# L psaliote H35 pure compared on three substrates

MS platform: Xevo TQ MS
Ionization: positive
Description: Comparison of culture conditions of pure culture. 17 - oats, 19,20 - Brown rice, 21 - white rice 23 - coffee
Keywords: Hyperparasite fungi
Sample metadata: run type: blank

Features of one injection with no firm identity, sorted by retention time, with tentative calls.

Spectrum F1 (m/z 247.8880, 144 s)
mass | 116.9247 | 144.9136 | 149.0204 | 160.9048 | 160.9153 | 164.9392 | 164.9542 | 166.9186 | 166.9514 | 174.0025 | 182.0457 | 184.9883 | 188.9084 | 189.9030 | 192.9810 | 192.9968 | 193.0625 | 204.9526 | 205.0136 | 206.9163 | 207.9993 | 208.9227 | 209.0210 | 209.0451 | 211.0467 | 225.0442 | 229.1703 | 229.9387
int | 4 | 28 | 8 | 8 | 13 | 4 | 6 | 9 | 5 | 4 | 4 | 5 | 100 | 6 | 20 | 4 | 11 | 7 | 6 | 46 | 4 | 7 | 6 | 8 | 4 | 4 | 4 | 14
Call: Likely inorganic or metal-containing ion.

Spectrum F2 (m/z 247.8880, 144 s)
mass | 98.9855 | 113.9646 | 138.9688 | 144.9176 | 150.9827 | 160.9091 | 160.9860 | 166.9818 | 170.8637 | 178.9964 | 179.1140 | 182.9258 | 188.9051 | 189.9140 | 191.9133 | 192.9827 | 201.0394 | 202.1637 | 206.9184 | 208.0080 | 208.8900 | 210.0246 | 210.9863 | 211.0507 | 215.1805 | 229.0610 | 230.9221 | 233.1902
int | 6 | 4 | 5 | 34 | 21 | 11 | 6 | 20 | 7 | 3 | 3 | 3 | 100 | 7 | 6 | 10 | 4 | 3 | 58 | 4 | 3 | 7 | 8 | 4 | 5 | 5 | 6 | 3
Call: Likely inorganic or metal-containing ion.

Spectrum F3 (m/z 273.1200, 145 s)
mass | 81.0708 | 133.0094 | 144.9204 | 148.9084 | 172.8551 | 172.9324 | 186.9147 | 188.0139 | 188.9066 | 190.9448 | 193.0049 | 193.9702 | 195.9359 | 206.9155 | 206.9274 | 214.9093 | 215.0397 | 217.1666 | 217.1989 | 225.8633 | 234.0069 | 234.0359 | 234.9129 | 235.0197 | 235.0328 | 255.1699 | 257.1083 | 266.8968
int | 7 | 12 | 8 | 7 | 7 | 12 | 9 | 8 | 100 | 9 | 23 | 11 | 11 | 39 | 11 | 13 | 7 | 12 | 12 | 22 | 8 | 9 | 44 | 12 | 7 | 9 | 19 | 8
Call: No confident match or formula.

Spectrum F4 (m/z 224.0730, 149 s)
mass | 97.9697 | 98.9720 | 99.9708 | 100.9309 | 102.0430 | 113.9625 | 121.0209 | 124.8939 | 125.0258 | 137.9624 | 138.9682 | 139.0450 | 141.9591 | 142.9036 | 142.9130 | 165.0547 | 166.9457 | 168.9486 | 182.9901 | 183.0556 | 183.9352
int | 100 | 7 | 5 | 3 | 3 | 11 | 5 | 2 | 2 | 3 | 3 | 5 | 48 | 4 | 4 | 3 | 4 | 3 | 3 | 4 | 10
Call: Reads as iron adduct ion (FeC8H16N4+).

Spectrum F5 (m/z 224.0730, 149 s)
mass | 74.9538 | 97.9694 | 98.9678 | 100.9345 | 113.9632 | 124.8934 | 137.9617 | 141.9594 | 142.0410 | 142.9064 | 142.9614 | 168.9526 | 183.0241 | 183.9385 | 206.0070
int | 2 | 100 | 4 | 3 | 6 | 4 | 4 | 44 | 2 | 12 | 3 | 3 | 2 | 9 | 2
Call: Reads as iron adduct ion (FeC8H16N4+).

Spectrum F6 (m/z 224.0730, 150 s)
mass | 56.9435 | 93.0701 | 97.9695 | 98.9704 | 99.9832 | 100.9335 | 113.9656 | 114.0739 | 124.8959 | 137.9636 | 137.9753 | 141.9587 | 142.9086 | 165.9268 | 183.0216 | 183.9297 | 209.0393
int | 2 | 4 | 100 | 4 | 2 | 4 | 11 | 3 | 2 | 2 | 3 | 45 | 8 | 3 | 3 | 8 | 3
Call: Reads as iron adduct ion (FeC8H16N4+).

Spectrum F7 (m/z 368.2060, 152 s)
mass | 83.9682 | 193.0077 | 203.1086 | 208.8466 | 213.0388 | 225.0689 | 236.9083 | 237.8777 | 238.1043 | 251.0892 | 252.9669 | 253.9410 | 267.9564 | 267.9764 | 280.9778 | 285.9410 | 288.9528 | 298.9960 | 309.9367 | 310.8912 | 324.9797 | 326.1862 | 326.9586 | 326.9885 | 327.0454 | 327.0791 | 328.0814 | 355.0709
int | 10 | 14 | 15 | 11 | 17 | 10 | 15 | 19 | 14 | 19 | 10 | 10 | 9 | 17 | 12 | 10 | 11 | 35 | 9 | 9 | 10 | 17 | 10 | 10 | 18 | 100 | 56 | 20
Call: No confident match or formula.

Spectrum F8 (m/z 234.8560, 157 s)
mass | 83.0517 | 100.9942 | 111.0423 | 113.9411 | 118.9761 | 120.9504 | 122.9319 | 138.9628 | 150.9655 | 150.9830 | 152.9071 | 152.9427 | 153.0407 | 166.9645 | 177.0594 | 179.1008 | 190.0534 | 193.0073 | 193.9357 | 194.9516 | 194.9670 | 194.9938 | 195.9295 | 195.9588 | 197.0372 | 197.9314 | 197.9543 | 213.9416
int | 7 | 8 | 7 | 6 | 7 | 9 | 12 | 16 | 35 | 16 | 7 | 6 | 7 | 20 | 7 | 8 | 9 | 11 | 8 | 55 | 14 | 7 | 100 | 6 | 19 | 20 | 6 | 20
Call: Likely inorganic or metal-containing ion.

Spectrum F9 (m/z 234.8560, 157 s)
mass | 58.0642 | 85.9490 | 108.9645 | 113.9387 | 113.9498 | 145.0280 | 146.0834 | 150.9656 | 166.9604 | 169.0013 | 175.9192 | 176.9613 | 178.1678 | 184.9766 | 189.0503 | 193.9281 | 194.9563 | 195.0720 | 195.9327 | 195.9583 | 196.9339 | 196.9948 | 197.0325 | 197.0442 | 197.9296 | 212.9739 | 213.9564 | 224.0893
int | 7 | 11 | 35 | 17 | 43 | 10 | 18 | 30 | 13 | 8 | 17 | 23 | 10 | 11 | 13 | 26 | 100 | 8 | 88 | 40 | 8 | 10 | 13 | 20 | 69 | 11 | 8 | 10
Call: Likely inorganic or metal-containing ion.

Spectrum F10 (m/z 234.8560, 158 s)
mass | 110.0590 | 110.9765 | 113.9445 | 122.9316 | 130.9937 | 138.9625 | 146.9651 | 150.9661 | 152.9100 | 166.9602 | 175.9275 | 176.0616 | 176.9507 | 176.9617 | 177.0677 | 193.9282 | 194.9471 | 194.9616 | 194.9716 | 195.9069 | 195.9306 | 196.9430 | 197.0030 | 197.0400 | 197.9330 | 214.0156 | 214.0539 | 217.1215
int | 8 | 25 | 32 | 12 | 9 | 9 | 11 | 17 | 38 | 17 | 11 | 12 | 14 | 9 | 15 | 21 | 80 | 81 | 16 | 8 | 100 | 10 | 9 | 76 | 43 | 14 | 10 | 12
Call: Likely inorganic or metal-containing ion.

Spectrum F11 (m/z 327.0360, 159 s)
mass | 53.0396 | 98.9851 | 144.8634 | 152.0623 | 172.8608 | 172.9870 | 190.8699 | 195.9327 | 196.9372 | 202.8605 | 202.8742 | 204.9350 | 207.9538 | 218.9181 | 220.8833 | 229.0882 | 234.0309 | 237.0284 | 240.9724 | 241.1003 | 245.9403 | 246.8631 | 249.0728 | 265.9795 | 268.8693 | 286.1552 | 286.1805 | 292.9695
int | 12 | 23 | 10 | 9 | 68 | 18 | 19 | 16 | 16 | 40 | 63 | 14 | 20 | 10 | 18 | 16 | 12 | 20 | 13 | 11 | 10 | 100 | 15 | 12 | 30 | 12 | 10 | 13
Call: Likely inorganic or metal-containing ion.

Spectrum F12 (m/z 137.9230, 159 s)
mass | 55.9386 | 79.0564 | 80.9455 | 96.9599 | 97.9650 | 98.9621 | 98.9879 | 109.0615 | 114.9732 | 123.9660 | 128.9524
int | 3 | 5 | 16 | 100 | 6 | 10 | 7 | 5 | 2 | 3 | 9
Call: Likely inorganic or metal-containing ion.

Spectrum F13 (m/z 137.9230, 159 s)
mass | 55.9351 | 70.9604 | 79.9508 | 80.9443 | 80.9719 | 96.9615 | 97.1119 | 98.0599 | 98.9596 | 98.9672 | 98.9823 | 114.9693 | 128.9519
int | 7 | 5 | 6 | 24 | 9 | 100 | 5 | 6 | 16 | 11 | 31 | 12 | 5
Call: Likely inorganic or metal-containing ion. A better scan would help confirm this.

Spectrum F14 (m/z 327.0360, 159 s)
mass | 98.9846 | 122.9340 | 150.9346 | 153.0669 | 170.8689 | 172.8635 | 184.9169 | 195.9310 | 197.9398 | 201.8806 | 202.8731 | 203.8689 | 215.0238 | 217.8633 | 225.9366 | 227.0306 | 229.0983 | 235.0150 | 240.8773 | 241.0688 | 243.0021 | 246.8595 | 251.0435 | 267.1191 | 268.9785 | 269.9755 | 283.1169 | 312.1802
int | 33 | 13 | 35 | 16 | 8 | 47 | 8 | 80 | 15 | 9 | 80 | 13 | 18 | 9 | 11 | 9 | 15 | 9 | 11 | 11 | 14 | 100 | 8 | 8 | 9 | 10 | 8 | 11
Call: Likely inorganic or metal-containing ion.

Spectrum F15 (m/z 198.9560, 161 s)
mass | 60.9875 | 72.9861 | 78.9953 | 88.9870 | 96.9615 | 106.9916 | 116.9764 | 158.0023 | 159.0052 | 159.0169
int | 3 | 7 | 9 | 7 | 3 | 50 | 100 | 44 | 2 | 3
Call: Reads as calcium adduct ion (CaC6H2NO3Na+).
